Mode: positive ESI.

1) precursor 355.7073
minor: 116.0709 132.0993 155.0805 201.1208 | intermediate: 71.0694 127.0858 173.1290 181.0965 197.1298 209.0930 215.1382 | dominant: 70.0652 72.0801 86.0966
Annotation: Small ions: 116.0709 C5H10NO2+, 86.0966 C5H12N+, 72.0801 C4H10N+, 70.0652 C4H8N+. Retention time: 268 s.

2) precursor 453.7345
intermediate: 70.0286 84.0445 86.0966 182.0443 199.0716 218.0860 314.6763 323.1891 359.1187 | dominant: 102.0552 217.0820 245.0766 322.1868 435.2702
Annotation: Small ions: 102.0552 C4H8NO2+, 86.0966 C5H12N+, 84.0445 C4H6NO+, 70.0286 C3H4NO+. Retention time: 283 s.

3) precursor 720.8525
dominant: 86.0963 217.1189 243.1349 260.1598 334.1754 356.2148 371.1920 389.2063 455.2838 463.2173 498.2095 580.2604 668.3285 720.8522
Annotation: Small ions: 86.0963 C5H12N+. Retention time: 267 s.

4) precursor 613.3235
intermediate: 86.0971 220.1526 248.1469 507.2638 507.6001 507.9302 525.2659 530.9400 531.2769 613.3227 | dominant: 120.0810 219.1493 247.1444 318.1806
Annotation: Small ions: 120.0810 C8H10N+, 86.0971 C5H12N+. Retention time: 276 s.

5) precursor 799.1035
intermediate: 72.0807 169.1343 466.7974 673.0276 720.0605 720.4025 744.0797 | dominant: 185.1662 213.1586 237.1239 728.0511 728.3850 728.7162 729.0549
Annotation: Small ions: 72.0807 C4H10N+. Retention time: 272 s.

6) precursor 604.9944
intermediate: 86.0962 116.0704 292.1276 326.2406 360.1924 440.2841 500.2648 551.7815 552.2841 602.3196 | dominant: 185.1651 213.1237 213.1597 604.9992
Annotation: Small ions: 116.0704 C5H10NO2+, 86.0962 C5H12N+. Retention time: 270 s.

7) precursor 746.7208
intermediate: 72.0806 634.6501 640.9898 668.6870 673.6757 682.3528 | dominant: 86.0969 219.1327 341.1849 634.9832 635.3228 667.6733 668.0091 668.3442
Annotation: Small ions: 86.0969 C5H12N+, 72.0806 C4H10N+. Retention time: 274 s.

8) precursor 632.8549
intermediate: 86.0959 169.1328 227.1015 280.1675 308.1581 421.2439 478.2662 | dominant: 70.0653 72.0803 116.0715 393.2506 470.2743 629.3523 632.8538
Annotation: Small ions: 116.0715 C5H10NO2+, 86.0959 C5H12N+, 72.0803 C4H10N+, 70.0653 C4H8N+. Retention time: 277 s.

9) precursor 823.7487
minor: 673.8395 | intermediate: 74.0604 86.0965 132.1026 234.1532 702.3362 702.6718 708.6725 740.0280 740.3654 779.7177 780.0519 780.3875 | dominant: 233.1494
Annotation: Small ions: 86.0965 C5H12N+, 74.0604 C3H8NO+. Retention time: 283 s.

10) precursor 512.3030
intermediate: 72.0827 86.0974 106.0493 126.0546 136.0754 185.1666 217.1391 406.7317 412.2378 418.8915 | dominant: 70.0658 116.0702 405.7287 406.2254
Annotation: Small ions: 116.0702 C5H10NO2+, 106.0493 C3H8NO3+, 86.0974 C5H12N+, 70.0658 C4H8N+. Retention time: 280 s.

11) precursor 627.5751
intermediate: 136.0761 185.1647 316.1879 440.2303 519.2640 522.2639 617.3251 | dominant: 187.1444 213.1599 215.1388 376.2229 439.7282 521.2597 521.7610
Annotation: No confident match or formula. Retention time: 275 s.

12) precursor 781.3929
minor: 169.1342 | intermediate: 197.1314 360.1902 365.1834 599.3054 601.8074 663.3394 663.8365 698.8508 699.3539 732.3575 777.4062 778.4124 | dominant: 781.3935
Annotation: No confident match or formula. Retention time: 272 s.

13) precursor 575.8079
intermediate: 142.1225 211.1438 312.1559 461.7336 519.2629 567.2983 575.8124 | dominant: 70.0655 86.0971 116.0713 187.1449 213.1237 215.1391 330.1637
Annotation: Small ions: 116.0713 C5H10NO2+, 86.0971 C5H12N+, 70.0655 C4H8N+. Retention time: 270 s.

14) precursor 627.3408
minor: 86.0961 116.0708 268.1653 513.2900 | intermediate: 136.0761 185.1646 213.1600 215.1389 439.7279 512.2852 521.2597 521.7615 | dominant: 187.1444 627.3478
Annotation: Small ions: 116.0708 C5H10NO2+, 86.0961 C5H12N+. Retention time: 276 s.

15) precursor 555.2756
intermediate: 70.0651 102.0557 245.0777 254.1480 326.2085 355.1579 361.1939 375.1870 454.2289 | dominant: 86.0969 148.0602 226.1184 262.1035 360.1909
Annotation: Small ions: 102.0557 C4H8NO2+, 86.0969 C5H12N+, 70.0651 C4H8N+. Retention time: 278 s.

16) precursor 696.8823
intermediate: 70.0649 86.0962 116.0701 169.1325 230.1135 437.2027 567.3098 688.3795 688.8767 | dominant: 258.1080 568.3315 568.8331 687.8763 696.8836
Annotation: Small ions: 116.0701 C5H10NO2+, 86.0962 C5H12N+, 70.0649 C4H8N+. Retention time: 274 s.

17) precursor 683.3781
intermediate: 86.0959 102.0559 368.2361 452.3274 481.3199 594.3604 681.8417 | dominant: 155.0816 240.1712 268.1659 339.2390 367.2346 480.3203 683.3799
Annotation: Small ions: 102.0559 C4H8NO2+, 86.0959 C5H12N+. Retention time: 279 s.

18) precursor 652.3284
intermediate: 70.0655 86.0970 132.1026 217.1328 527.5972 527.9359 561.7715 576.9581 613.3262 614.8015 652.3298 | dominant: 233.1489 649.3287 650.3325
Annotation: Small ions: 86.0970 C5H12N+, 70.0655 C4H8N+. Retention time: 275 s.

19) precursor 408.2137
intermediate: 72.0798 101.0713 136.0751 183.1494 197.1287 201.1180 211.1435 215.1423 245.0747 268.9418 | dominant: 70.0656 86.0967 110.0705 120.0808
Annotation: Likely formula C20H29N3O6 ([M+H]+, ion C20H30N3O6+). Retention time: 268 s.
Assigned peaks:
211.1435: C11H19N2O2+
197.1287: C10H17N2O2+
183.1494: C10H19N2O+
136.0751: C8H10NO+
120.0808: C8H10N+
101.0713: C4H9N2O+
86.0967: C5H12N+
70.0656: C4H8N+
Possible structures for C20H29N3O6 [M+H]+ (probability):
Leu-Glu-Phe, CC(C)CC(N)C(=O)NC(CCC(=O)O)C(=O)NC(Cc1ccccc1)C(=O)O, p=0.08
Glu-Ile-Phe, CCC(C)C(NC(=O)C(N)CCC(=O)O)C(=O)NC(Cc1ccccc1)C(=O)O, p=0.05
Ile-Glu-Phe, CCC(C)C(N)C(=O)NC(CCC(=O)O)C(=O)NC(Cc1ccccc1)C(=O)O, p=0.03
Glu-Leu-Phe, CC(C)CC(NC(=O)C(N)CCC(=O)O)C(=O)NC(Cc1ccccc1)C(=O)O, p=0.03
other, p=0.81

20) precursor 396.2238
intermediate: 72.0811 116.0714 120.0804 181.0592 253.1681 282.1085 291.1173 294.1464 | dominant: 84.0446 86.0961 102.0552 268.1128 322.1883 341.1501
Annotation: Small ions: 116.0714 C5H10NO2+, 102.0552 C4H8NO2+, 86.0961 C5H12N+, 84.0446 C4H6NO+, 72.0811 C4H10N+. Retention time: 272 s.

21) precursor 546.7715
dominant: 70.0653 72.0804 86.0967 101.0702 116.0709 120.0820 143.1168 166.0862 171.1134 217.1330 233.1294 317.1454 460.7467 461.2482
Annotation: Small ions: 120.0820 C8H10N+, 116.0709 C5H10NO2+, 101.0702 C4H9N2O+, 86.0967 C5H12N+, 72.0804 C4H10N+, 70.0653 C4H8N+. Retention time: 275 s.

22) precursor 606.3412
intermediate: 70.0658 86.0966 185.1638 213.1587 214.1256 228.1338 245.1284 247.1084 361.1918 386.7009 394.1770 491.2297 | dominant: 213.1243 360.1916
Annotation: Small ions: 86.0966 C5H12N+, 70.0658 C4H8N+. Retention time: 273 s.

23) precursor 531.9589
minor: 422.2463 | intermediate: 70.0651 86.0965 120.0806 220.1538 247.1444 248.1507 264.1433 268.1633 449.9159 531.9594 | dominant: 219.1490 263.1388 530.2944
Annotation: Small ions: 120.0806 C8H10N+, 86.0965 C5H12N+, 70.0651 C4H8N+. Retention time: 281 s.

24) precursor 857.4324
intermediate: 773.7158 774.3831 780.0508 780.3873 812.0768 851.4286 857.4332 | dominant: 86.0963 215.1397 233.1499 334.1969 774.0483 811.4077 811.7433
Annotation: Small ions: 86.0963 C5H12N+. Retention time: 278 s.

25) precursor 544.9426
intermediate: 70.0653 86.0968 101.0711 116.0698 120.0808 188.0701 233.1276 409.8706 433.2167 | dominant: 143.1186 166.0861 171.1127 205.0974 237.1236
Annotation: Small ions: 120.0808 C8H10N+, 101.0711 C4H9N2O+, 86.0968 C5H12N+, 70.0653 C4H8N+. Retention time: 274 s.

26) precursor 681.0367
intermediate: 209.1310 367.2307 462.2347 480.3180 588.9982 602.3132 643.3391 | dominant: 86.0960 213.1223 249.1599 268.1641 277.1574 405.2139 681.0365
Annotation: Small ions: 86.0960 C5H12N+. Retention time: 275 s.

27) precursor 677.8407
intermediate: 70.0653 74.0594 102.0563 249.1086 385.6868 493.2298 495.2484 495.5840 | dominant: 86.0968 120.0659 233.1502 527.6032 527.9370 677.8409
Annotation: Small ions: 120.0659 C4H10NO3+, 102.0563 C4H8NO2+, 86.0968 C5H12N+, 74.0594 C3H8NO+, 70.0653 C4H8N+. Retention time: 269 s.

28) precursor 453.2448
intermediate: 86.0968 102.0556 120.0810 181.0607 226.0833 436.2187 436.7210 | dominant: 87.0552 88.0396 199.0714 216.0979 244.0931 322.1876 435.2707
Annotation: Precursor loses NH3 to 436.2187. Small ions: 120.0810 C8H10N+, 102.0556 C4H8NO2+, 88.0396 C3H6NO2+, 87.0552 C3H7N2O+, 86.0968 C5H12N+. Formula candidates: C20H33N6O6+ 0.17; C23H37N2O5S+ 0.09. Retention time: 269 s.

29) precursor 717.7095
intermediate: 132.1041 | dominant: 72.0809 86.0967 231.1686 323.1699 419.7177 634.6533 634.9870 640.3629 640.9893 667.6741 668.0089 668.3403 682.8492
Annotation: Small ions: 86.0967 C5H12N+, 72.0809 C4H10N+. Retention time: 282 s.

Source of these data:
Sample origin: Penicillium camemberti
Instrument: impact
Preparation in this study: Fungi grown alone on cheese curd agar; UPLC C18 gradient 10-100% acetonitrile over 12 min, held at 100% for 2 min; MS2 on qTOF (Bruker impact).
Sample metadata: treatment: monoculture (no partner); strain: SAM3; medium: cheese curd agar
Title: Fungi IKproject pooledbiologicalreplicates MS2
Accession: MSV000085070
